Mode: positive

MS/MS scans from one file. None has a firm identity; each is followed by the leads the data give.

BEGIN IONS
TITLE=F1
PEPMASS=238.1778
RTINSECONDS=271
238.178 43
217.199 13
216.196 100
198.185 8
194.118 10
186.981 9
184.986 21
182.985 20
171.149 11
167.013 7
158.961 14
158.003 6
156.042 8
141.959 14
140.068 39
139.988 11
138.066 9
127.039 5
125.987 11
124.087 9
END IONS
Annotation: Ion formula C12H25NNaO2+; adduct and structure open. This ion alone may not settle the call. Some main peaks are unassigned, so the spectrum may be mixed.

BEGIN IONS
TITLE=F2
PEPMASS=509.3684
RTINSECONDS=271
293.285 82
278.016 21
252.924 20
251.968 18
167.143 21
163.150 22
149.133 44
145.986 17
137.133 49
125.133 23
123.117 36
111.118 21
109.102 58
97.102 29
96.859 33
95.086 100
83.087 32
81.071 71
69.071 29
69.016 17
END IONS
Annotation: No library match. No confident formula. Low-mass fragments fit 149.133 C11H17+, 137.133 C10H17+, 125.133 C9H17+, 123.117 C9H15+, 111.118 C8H15+, 109.102 C8H13+, 97.102 C7H13+, 95.086 C7H11+, 83.087 C6H11+, 81.071 C6H9+, 69.071 C5H9+.

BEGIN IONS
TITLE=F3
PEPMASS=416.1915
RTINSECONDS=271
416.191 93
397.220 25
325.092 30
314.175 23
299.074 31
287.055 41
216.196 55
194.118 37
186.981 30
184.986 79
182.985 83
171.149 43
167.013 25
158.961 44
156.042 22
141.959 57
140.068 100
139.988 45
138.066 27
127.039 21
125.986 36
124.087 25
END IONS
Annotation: Ion formula C19H30NO9+; adduct and structure open. A better scan would help confirm this. Some main peaks are unassigned, so the spectrum may be mixed.

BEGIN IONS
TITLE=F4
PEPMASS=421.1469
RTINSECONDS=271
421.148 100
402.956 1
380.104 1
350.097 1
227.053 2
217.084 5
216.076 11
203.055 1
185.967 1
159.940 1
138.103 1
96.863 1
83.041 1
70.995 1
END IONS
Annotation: Ion C19H26NaO9+, likely [M+Na]+ of C19H26O9; structure open.
Peak assignments: m/z 421.148 C19H26NaO9+ precursor; m/z 227.053 C8H12NaO6+; m/z 217.084 C11H14NaO3+; m/z 216.076 C11H13NaO3+•; m/z 203.055 C6H12NaO6+
Structure candidates for C19H26O9 [M+Na]+, most likely first: 0.15 CC=Cc1cc(OC)c(OC2OC(COC(C)=O)C(O)C(O)C2O)c(OC)c1 (in silico); 0.85 none of these

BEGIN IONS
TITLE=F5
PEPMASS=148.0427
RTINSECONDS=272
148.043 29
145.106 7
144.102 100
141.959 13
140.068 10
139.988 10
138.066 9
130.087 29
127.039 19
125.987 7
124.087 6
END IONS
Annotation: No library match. No confident formula.

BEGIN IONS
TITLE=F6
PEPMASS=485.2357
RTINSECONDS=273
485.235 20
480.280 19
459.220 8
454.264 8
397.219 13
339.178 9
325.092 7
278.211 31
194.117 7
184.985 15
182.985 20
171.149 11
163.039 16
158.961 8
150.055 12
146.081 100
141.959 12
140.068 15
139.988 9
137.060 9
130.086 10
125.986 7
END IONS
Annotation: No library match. No confident formula. Low-mass fragments fit 146.081 C6H12NO3+.

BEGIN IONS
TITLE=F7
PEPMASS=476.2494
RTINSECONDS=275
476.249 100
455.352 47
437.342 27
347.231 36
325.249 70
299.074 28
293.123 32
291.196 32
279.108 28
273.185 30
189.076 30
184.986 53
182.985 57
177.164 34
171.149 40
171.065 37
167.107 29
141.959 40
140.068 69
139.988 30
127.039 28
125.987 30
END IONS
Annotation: Best ion formula, uncertain: C22H38NO10+. A better scan would help confirm this.

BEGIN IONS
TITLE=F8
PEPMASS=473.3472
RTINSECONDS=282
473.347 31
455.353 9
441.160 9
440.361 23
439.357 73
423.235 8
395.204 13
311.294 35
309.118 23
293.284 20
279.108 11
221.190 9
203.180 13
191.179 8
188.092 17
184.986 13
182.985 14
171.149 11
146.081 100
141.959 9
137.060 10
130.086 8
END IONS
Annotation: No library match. No confident formula. Precursor loses C6H10O5 to 311.294, C6H12O6 to 293.284. Low-mass fragments fit 146.081 C6H12NO3+.

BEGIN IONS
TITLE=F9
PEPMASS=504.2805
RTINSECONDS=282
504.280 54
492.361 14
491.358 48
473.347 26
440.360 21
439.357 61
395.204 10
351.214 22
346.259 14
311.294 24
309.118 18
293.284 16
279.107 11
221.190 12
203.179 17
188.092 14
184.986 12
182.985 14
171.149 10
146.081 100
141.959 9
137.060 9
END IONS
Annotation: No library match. No confident formula. Low-mass fragments fit 146.081 C6H12NO3+.

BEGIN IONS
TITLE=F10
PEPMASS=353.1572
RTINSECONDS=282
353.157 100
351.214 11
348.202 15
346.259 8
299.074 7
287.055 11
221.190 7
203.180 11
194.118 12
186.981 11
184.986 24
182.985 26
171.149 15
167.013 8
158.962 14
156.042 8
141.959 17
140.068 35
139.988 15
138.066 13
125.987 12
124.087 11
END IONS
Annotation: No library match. No confident formula. Low-mass fragments fit 138.066 C6H8N3O+, 124.087 C6H10N3+.

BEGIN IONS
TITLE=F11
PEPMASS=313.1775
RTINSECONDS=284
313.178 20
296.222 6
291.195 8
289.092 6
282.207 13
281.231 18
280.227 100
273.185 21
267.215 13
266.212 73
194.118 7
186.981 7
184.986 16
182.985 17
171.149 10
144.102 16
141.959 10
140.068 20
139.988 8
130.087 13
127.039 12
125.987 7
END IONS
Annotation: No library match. No confident formula.

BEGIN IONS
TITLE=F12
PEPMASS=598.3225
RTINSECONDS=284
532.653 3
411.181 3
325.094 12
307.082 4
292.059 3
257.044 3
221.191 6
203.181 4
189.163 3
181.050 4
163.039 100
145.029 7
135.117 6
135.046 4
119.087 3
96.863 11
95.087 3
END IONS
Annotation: Ion C30H48NO11+, likely [M+NH4]+ of C30H44O11; structure open.
Peak assignments: m/z 325.094 C15H17O8+; m/z 307.082 C15H15O7+; m/z 221.191 C15H25O+; m/z 203.181 C15H23+; m/z 163.039 C9H7O3+; m/z 145.029 C9H5O2+; m/z 135.117 C10H15+
Structure candidates for C30H44O11 [M+NH4]+, most likely first: 0.29 CC(C)C1(O)CCC2(C)C(OC3OC(COC(=O)C=Cc4ccc(O)c(O)c4)C(O)C(O)C3O)CCC(C)(O)C2C1; 0.71 none of these

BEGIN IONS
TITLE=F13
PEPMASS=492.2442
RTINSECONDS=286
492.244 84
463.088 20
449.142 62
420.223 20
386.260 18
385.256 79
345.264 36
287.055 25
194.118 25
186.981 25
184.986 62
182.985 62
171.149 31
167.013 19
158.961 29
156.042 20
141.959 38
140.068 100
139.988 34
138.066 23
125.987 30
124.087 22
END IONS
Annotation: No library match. No confident formula. Low-mass fragments fit 138.066 C6H8N3O+, 124.087 C6H10N3+.

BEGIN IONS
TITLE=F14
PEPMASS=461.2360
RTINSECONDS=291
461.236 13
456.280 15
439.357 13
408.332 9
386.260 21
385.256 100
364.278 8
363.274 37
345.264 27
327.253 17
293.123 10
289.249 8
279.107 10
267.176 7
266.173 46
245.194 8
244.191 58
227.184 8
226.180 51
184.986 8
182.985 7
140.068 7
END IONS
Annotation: Ion formula C20H38NaO10+; adduct and structure open. This ion alone may not settle the call.

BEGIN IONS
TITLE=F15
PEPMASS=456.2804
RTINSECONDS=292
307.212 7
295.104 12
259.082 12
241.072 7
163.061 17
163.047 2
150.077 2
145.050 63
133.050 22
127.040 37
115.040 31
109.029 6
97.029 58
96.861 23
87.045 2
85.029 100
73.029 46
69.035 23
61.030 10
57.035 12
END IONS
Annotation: Tentatively CCCCCCCCOC1OC(COC2OC(C)C(O)C(O)C2O)C(O)C(O)C1O or a related isomer (C20H38O10, [M+NH4]+). Likely class: Fatty Acyls.
Peak assignments: m/z 307.212 C15H31O6+; m/z 241.072 C11H13O6+; m/z 163.061 C6H11O5+; m/z 145.050 C6H9O4+; m/z 133.050 C5H9O4+; m/z 127.040 C6H7O3+; m/z 115.040 C5H7O3+; m/z 109.029 C6H5O2+; m/z 97.029 C5H5O2+; m/z 85.029 C4H5O2+; m/z 73.029 C3H5O2+; m/z 69.035 C4H5O+; m/z 61.030 C2H5O2+; m/z 57.035 C3H5O+
